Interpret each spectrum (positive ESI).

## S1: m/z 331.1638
120.0767=1.000; 121.0808=0.227; 166.0826=0.203; 131.0410=0.109; 103.0497=0.104 C3H7N2O2+; 167.0832=0.103; 77.0352=0.060; 203.9100=0.060; 149.0616=0.045; 104.0558=0.043
Ion formula C18H23N2O4+; adduct and structure open. A better scan would help confirm this. RT = 60 s.
Candidates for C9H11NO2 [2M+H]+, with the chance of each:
- 30% Phenylalanine, NC(Cc1ccccc1)C(=O)O
- 70% not listed

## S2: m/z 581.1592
136.0587=1.000; 152.0535=0.316; 216.0814=0.310; 332.0749=0.239; 333.0859=0.199; 86.0582=0.186; 143.0773=0.138; 503.1789=0.136; 112.0463=0.132; 171.0721=0.132; 156.0792=0.130; 187.0677=0.130; 243.1205=0.130; 330.0454=0.130; 205.0961=0.128; 429.1777=0.121; 313.1488=0.119; 395.0999=0.119; 81.0273=0.117; 414.7230=0.117; 149.0546=0.113 C4H9N2O4+; 432.1149=0.113; 516.2386=0.113; 539.0181=0.113; 349.0730=0.111; 270.1514=0.109; 505.1652=0.109; 409.2236=0.107
Best ion formula, uncertain: C20H26N10O9P+. RT = 154 s.
Candidates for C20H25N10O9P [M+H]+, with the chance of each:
- 38% Nc1nc2c(ncn2C2CC(O)C(COP(=O)(O)OC3CC(n4cnc5c(N)ncnc54)OC3CO)O2)c(=O)[nH]1
- 7% Nc1nc2c(ncn2C2CC(OP(=O)(O)OCC3OC(n4cnc5c(N)ncnc54)CC3O)C(CO)O2)c(=O)[nH]1
- 55% not listed

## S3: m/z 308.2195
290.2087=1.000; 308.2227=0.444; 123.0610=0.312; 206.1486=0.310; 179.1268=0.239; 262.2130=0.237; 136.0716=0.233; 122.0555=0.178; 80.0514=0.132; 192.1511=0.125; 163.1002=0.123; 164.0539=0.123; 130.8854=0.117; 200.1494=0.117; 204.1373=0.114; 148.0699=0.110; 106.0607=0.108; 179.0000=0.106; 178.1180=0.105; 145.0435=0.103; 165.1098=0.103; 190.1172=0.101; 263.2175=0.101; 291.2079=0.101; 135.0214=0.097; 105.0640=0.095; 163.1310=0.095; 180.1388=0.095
Best ion formula, uncertain: C18H30NO3+. A better scan would help confirm this. Some main peaks are unassigned, so the spectrum may be mixed. RT = 275 s

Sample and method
Organism listed for the study: Homo sapiens
MS platform: maXis
Preparation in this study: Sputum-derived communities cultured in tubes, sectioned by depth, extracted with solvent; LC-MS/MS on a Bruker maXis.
Material: sputum culture section
Dataset: 3D WinCF Tubes
Tags: cystic fibrosis
Accession: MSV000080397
